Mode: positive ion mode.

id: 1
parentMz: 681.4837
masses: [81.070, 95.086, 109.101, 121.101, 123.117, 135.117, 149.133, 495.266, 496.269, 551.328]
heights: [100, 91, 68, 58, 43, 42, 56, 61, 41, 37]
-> Candidate ion formulas, none certain: C41H65N2O6+ 0.52. If C41H65N2O6+: fragment formulas: 496.269 C29H38NO6+, 149.133 C11H17+, 135.117 C10H15+, 123.117 C9H15+, 121.101 C9H13+, 109.101 C8H13+, 95.086 C7H11+, 81.070 C6H9+. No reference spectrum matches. The spectrum may be mixed. Retention time: 7.0 min. Energy setting: 30.

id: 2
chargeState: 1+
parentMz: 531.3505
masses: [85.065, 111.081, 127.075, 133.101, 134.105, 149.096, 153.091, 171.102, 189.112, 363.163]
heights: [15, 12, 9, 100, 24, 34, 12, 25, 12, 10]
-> C31H48NO6+; most likely C31H44O6 as [M+NH4]+. No structure assigned. What was isolated is the M+1 isotope of that ion. Estimated probability 0.84. Retention time: 7.1 min. Energy setting: 30.

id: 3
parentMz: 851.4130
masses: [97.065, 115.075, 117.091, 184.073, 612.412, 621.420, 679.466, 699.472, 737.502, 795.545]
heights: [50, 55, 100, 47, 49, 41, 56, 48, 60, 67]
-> Small ions: 117.091 C6H13O2+, 115.075 C6H11O2+, 97.065 C6H9O+. No formula scored well. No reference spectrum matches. The spectrum may be mixed. Retention time: 7.1 min. Energy setting: 30.

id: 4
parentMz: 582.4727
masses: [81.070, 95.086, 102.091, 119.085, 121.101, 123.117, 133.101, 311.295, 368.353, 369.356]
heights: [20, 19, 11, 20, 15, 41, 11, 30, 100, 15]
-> Tentative composition C34H64NO6+. Estimated probability 0.60. The spectrum may be mixed. Retention time: 7.2 min. Energy setting: 30.
Assigned peaks: 368.353 C23H46NO2+ | 311.295 C20H39O2+ | 133.101 C10H13+ | 123.117 C9H15+ | 121.101 C9H13+ | 119.085 C9H11+ | 102.091 C5H12NO+ | 95.086 C7H11+ | 81.070 C6H9+

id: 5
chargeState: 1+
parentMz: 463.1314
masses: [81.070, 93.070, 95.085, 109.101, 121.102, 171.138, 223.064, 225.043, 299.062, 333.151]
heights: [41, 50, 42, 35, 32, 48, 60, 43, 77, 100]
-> Tentative composition C23H22F3N2O3S+. A better scan would help confirm this. Estimated probability 0.84. Retention time: 7.3 min. Energy setting: 30.
Assigned peaks: 333.151 C22H20FNO+• | 299.062 C16H13NO3S+• | 109.101 C8H13+ | 95.085 C7H11+ | 81.070 C6H9+

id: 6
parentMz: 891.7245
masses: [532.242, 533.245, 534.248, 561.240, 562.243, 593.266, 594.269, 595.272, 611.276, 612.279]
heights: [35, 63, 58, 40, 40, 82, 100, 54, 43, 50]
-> No formula scored well. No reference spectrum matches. The spectrum may be mixed. Retention time: 7.4 min. Energy setting: 30.

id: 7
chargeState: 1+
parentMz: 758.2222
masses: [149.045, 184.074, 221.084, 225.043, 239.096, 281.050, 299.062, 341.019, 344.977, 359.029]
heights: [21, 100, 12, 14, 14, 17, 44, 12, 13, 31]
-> Small ions: 149.045 C5H9O5+. No formula scored well. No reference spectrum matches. Retention time: 7.4 min. Energy setting: 30.

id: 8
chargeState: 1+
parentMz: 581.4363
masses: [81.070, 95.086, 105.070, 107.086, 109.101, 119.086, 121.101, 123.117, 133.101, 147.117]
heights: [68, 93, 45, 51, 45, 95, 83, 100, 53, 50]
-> C41H57O2+; most likely C41H56O2 as [M+H]+. No structure assigned. Estimated probability 0.72. Retention time: 7.5 min. Energy setting: 30.
Assigned peaks: 147.117 C11H15+ | 133.101 C10H13+ | 123.117 C9H15+ | 121.101 C9H13+ | 119.086 C9H11+ | 109.101 C8H13+ | 107.086 C8H11+ | 105.070 C8H9+ | 95.086 C7H11+ | 81.070 C6H9+

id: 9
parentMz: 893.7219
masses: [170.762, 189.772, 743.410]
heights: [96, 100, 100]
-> Tentative composition C57H97O7+. This ion alone may not settle the call. Some main peaks are unassigned, so the spectrum may be mixed. The spectrum may be mixed. Retention time: 7.5 min. Energy setting: 30.

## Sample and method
Instrument: Thermo Orbitrap Exploris 120
Study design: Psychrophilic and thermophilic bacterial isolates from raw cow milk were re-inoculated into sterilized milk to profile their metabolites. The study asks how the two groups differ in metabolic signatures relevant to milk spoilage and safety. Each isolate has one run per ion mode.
Method: positive ion mode
Treatment: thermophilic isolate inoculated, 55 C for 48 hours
Strain: isolate ER1
Material: sterilized milk culture
Group: thermophile
Title: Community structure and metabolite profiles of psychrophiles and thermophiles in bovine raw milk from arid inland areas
